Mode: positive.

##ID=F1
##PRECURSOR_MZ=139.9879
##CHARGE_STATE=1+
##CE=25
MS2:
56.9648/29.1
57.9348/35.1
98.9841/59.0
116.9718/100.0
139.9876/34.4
Likely inorganic or metal-containing ion. Estimated probability 0.80. Elutes at 1261 s.

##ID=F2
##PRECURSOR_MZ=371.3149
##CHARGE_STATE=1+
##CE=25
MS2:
71.0855/14.3 <C5H11+>
72.0889/5.3
83.0491/3.7
101.0596/41.6 <C5H9O2+>
102.0630/13.3
111.0440/56.3 <C6H7O2+>
112.0474/24.1
129.0545/100.0 <C6H9O3+>
130.0579/41.9
131.0590/2.1
147.0650/80.3 <C6H11O4+>
148.0684/36.6
149.0696/6.4
242.1832/2.6
259.1906/2.1
260.1942/3.0
355.2637/2.8
Tentatively Di(2-ethylhexyl) adipate, CCCCC(CC)COC(=O)CCCCC(=O)OCC(CC)CCCC (C22H42O4, [M+H]+). Class: Fatty Acyls. Estimated probability 0.69. Elutes at 1263 s.
Possible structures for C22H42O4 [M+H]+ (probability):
- Di(2-ethylhexyl) adipate, CCCCC(CC)COC(=O)CCCCC(=O)OCC(CC)CCCC (0.69)
- other (0.31)

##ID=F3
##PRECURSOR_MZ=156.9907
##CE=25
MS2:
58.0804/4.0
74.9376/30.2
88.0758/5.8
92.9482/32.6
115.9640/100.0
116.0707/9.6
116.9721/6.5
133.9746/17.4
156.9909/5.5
Likely inorganic or metal-containing ion. Estimated probability 0.80. Elutes at 1263 s.

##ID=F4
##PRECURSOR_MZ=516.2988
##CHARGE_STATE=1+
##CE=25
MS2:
81.9315/10.5
105.9362/10.3
126.0219/100.0 <C2H8NO3S+>
140.0688/11.3
202.0777/32.2
210.1472/12.1
243.1220/11.8 <C12H19O5+>
245.9821/25.9 <C8H6O7S+•>
263.9924/25.6
319.2418/15.5 <C24H31+>
337.2524/22.9 <C24H33O+>
355.2642/29.9 <C24H35O2+>
462.2692/16.3
480.2781/45.2 <C26H42NO5S+>
Likely formula C26H45NO7S ([M+H]+, ion C26H46NO7S+). Class: Steroids and steroid derivatives. Estimated probability 0.95. Elutes at 1265 s.
Possible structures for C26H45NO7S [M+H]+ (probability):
- CC(CCC(=O)O)C1CCC2C3C(O)CC4CC(NCCS(=O)(=O)O)CCC4(C)C3CC(O)C12C (0.26)
- taurohyocholic acid, CC(CCC(=O)NCCS(=O)(=O)O)C1CCC2C3C(O)C(O)C4CC(O)CCC4(C)C3CCC12C (0.14)
- CC(CCC(=O)NCCS(=O)(=O)O)C1CCC2C3(O)CCC4CC(O)CCC4(C)C3CC(O)C12C (0.07)
- CC(CCC(=O)NCCS(=O)(=O)O)C1CCC2(O)C3C(O)CC4CC(O)CCC4(C)C3CCC12C (0.06)
- other (0.47)

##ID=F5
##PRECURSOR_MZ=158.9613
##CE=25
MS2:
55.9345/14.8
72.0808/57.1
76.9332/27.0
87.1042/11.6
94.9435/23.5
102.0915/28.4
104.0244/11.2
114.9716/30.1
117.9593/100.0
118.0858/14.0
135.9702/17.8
Likely inorganic or metal-containing ion. Estimated probability 0.80. Elutes at 1272 s.

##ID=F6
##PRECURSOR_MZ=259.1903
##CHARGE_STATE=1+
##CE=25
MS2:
55.0541/10.5 <C4H7+>
57.0700/12.5 <C4H9+>
71.0856/22.2 <C5H11+>
94.0948/9.6
101.0596/70.2 <C5H9O2+>
109.9283/8.8
111.0440/62.1 <C6H7O2+>
113.9680/10.1
122.0253/8.5
125.9459/8.3
129.0545/100.0 <C6H9O3+>
147.0648/64.6 <C6H11O4+>
194.9411/17.3
202.0777/28.9
[M+H]+ of C14H26O4; probably Mono(2-ethylhexyl) adipate, CCCCC(CC)COC(=O)CCCCC(=O)O or a near isomer. Class: Fatty Acyls. Estimated probability 0.81. Elutes at 1272 s.
Possible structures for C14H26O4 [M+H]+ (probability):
- Mono(2-ethylhexyl) adipate, CCCCC(CC)COC(=O)CCCCC(=O)O (0.20)
- Diisobutyl adipate, CC(C)COC(=O)CCCCC(=O)OCC(C)C (0.04)
- other (0.76)

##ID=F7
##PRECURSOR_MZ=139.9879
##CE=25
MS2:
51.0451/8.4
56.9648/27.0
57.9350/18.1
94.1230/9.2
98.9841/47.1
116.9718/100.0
Likely inorganic or metal-containing ion. Estimated probability 0.80. Elutes at 1273 s.

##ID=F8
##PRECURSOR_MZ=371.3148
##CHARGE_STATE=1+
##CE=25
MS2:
71.0855/14.7 <C5H11+>
72.0888/5.0
83.0491/3.5
101.0596/43.4 <C5H9O2+>
102.0630/12.2
103.0639/2.4
111.0440/57.6 <C6H7O2+>
112.0474/22.9
129.0546/100.0 <C6H9O3+>
130.0579/41.3
147.0650/84.7 <C6H11O4+>
148.0684/38.3
149.0698/6.5
202.0777/2.1
260.1941/3.8
261.1963/2.1
Tentatively Di(2-ethylhexyl) adipate, CCCCC(CC)COC(=O)CCCCC(=O)OCC(CC)CCCC (C22H42O4, [M+H]+). Class: Fatty Acyls. Estimated probability 0.69. Elutes at 1274 s.
Possible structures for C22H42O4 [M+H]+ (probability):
- Di(2-ethylhexyl) adipate, CCCCC(CC)COC(=O)CCCCC(=O)OCC(CC)CCCC (0.69)
- other (0.31)

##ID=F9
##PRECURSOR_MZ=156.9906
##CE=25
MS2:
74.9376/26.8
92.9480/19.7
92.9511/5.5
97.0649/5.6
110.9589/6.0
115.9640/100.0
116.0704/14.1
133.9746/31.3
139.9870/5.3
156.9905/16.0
Likely inorganic or metal-containing ion. Estimated probability 0.80. Elutes at 1275 s.

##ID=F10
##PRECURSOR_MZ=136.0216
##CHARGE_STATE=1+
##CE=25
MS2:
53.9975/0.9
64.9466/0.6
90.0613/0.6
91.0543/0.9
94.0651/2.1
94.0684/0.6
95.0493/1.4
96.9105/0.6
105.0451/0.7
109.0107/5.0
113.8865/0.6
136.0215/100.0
Composition C7H6NS+; not identified further. Elutes at 1282 s.

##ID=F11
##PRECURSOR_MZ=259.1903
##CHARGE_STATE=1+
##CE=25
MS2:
55.0543/10.2 <C4H7+>
57.0699/15.6 <C4H9+>
71.0856/17.8 <C5H11+>
79.0396/7.9 <C2H7O3+>
101.0596/70.8 <C5H9O2+>
101.9611/8.4
104.0070/8.6
111.0440/59.5 <C6H7O2+>
129.0546/100.0 <C6H9O3+>
133.1244/8.1
136.1198/7.5
147.0651/47.6 <C6H11O4+>
202.0777/23.9
212.9514/11.7
220.2747/8.4
[M+H]+ of C14H26O4; probably Mono(2-ethylhexyl) adipate, CCCCC(CC)COC(=O)CCCCC(=O)O or a near isomer. Class: Fatty Acyls. Estimated probability 0.81. Elutes at 1282 s.
Possible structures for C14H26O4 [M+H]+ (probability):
- Mono(2-ethylhexyl) adipate, CCCCC(CC)COC(=O)CCCCC(=O)O (0.20)
- Diisobutyl adipate, CC(C)COC(=O)CCCCC(=O)OCC(C)C (0.04)
- other (0.76)

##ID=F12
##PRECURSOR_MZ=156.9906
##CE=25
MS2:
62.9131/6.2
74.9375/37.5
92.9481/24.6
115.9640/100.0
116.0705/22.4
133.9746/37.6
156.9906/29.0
Likely inorganic or metal-containing ion. Estimated probability 0.80. Elutes at 1283 s.

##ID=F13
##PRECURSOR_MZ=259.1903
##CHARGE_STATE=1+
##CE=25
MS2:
55.0542/8.7 <C4H7+>
57.0700/16.5 <C4H9+>
71.0855/11.0 <C5H11+>
101.0596/74.6 <C5H9O2+>
108.8853/8.7
111.0440/70.4 <C6H7O2+>
129.0545/100.0 <C6H9O3+>
146.8482/8.3
147.0649/66.2 <C6H11O4+>
151.1539/8.9
202.0777/25.8
[M+H]+ of C14H26O4; probably Mono(2-ethylhexyl) adipate, CCCCC(CC)COC(=O)CCCCC(=O)O or a near isomer. Class: Fatty Acyls. Estimated probability 0.82. Elutes at 1291 s.
Possible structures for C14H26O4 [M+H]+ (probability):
- Mono(2-ethylhexyl) adipate, CCCCC(CC)COC(=O)CCCCC(=O)O (0.20)
- Diisobutyl adipate, CC(C)COC(=O)CCCCC(=O)OCC(C)C (0.04)
- other (0.76)

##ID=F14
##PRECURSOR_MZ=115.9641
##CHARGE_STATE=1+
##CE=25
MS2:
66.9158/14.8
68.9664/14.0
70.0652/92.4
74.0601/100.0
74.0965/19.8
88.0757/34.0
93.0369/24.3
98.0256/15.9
No annotation. Elutes at 1298 s.

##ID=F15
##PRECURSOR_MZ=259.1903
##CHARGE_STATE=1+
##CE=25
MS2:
57.0699/23.5 <C4H9+>
58.9553/9.6
71.0857/23.8 <C5H11+>
83.0491/14.8 <C5H7O+>
101.0596/93.6 <C5H9O2+>
111.0441/76.0 <C6H7O2+>
121.0322/12.7
129.0545/100.0 <C6H9O3+>
147.0651/91.4 <C6H11O4+>
148.0682/11.1
202.0777/28.2
224.2570/11.3
[M+H]+ of C14H26O4; probably Mono(2-ethylhexyl) adipate, CCCCC(CC)COC(=O)CCCCC(=O)O or a near isomer. Class: Fatty Acyls. Estimated probability 0.82. Elutes at 1301 s.
Possible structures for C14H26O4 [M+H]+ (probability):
- Mono(2-ethylhexyl) adipate, CCCCC(CC)COC(=O)CCCCC(=O)O (0.20)
- Diisobutyl adipate, CC(C)COC(=O)CCCCC(=O)OCC(C)C (0.04)
- other (0.76)

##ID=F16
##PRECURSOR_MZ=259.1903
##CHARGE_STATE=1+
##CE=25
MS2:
55.0542/18.0 <C4H7+>
57.0700/15.5 <C4H9+>
63.9422/9.1
71.0856/18.6 <C5H11+>
101.0596/84.8 <C5H9O2+>
111.0440/79.6 <C6H7O2+>
114.8508/9.3
129.0545/100.0 <C6H9O3+>
147.0650/70.9 <C6H11O4+>
148.9075/9.8
202.0777/26.6
214.0785/9.9
[M+H]+ of C14H26O4; probably Mono(2-ethylhexyl) adipate, CCCCC(CC)COC(=O)CCCCC(=O)O or a near isomer. Class: Fatty Acyls. Estimated probability 0.82. Elutes at 1308 s.
Possible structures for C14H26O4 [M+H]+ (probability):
- Mono(2-ethylhexyl) adipate, CCCCC(CC)COC(=O)CCCCC(=O)O (0.20)
- Diisobutyl adipate, CC(C)COC(=O)CCCCC(=O)OCC(C)C (0.04)
- other (0.76)

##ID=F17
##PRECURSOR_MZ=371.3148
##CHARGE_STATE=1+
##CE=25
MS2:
71.0856/15.4 <C5H11+>
72.0889/4.8
83.0492/4.2 <C5H7O+>
101.0596/47.6 <C5H9O2+>
102.0630/14.1
103.0639/2.3
111.0440/60.4 <C6H7O2+>
112.0474/22.6
129.0545/100.0 <C6H9O3+>
130.0579/42.3
131.0607/2.3
147.0651/86.1 <C6H11O4+>
148.0684/37.0
149.0697/5.9
242.1833/3.5
260.1941/3.4
Tentatively Di(2-ethylhexyl) adipate, CCCCC(CC)COC(=O)CCCCC(=O)OCC(CC)CCCC (C22H42O4, [M+H]+). Class: Fatty Acyls. Estimated probability 0.69. Elutes at 1308 s.
Possible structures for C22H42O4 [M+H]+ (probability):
- Di(2-ethylhexyl) adipate, CCCCC(CC)COC(=O)CCCCC(=O)OCC(CC)CCCC (0.69)
- other (0.31)

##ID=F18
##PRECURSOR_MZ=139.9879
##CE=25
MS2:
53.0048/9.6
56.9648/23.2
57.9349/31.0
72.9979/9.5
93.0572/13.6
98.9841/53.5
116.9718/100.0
Likely inorganic or metal-containing ion. Estimated probability 0.80. Elutes at 1308 s.

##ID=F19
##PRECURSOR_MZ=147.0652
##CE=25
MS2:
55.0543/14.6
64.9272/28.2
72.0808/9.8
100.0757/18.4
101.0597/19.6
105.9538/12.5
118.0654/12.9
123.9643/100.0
Composition C6H11O4+; not identified further. Some main peaks are unassigned, so the spectrum may be mixed. Elutes at 1309 s.

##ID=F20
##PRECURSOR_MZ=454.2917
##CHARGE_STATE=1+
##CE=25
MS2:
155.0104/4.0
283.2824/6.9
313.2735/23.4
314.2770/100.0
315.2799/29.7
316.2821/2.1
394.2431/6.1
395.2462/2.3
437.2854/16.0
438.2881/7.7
Composition C21H45NO7P+; not identified further. Elutes at 1317 s.

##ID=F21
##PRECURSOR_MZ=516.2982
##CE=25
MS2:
86.0966/5.6 <C5H12N+>
104.1070/83.2 <C5H14NO+>
105.1103/5.6
126.0218/7.3 <C2H8NO3S+>
202.0777/8.3
209.1324/4.9 <C16H17+>
227.1437/5.2 <C16H19O+>
319.2419/8.8 <C24H31+>
337.2527/27.8 <C24H33O+>
462.2671/100.0 <C26H40NO4S+>
463.2704/25.9
478.3301/9.3
479.3309/4.5
480.2775/19.1 <C26H42NO5S+>
481.2817/7.7
485.7777/5.7
486.2758/6.1
498.2886/7.8 <C26H44NO6S+>
[M+H]+ of C26H45NO7S; probably Taurocholic acid, CC(CCC(=O)NCCS(=O)(=O)O)C1CCC2C3C(O)CC4CC(O)CCC4(C)C3CC(O)C12C or a near isomer. Estimated probability 0.87. Elutes at 1324 s.
Possible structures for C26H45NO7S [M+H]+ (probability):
- Taurocholic acid, CC(CCC(=O)NCCS(=O)(=O)O)C1CCC2C3C(O)CC4CC(O)CCC4(C)C3CC(O)C12C (0.48)
- CC(CCC(=O)NCCS(=O)(=O)O)C1CCC2C3(O)CCC4CC(O)CCC4(C)C3CC(O)C12C (0.15)
- CC1CC(O)CC2CC(O)C3C(CC(O)C4(C)C(C(C)CCC(=O)NCCS(=O)(=O)O)CCC34)C12 (0.04)
- CC(CCC(=O)NCCS(=O)(=O)O)C1CCC2C3C(O)CC4CC(O)CCC4(C)C3(O)CCC12C (0.03)
- other (0.30)

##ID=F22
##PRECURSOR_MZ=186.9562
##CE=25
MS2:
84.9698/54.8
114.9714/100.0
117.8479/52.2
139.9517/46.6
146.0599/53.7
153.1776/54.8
Likely inorganic or metal-containing ion. Estimated probability 0.65. Elutes at 1330 s.

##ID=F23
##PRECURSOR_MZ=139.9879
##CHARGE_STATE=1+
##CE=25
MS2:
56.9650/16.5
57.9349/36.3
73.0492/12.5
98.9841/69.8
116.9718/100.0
Likely inorganic or metal-containing ion. Estimated probability 0.80. Elutes at 1331 s.

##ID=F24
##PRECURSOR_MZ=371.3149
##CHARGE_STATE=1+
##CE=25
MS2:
71.0855/14.8 <C5H11+>
72.0889/4.7
83.0492/3.8
101.0596/41.2 <C5H9O2+>
102.0630/15.1
103.0638/2.1
111.0440/57.6 <C6H7O2+>
112.0473/23.1
129.0545/100.0 <C6H9O3+>
130.0579/43.0
131.0596/2.6
147.0650/81.4 <C6H11O4+>
148.0684/36.6
149.0698/5.2
242.1833/3.0
260.1938/4.4
Tentatively Di(2-ethylhexyl) adipate, CCCCC(CC)COC(=O)CCCCC(=O)OCC(CC)CCCC (C22H42O4, [M+H]+). Class: Fatty Acyls. Estimated probability 0.69. Elutes at 1331 s.
Possible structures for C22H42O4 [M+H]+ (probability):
- Di(2-ethylhexyl) adipate, CCCCC(CC)COC(=O)CCCCC(=O)OCC(CC)CCCC (0.69)
- other (0.31)

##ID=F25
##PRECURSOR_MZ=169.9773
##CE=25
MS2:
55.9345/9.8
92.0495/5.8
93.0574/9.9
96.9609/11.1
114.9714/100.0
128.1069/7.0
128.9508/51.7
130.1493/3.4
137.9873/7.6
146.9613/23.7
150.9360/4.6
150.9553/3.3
Likely inorganic or metal-containing ion. Estimated probability 0.80. Elutes at 1331 s.

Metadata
Organism: Homo sapiens
MS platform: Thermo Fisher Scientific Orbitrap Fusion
Sample metadata: extract: methanol; clinical group: maternal vitamin D sufficient (25-D >45 ng/mL); material: infant stool; sample source: Infant Stool MS Ionization; vitamin d status: High; chromatography: Reversed phase; Phenomenex Luna C18 (100 mm x 1 mm, 3-micron, 100 angstrom Pore)
Dataset: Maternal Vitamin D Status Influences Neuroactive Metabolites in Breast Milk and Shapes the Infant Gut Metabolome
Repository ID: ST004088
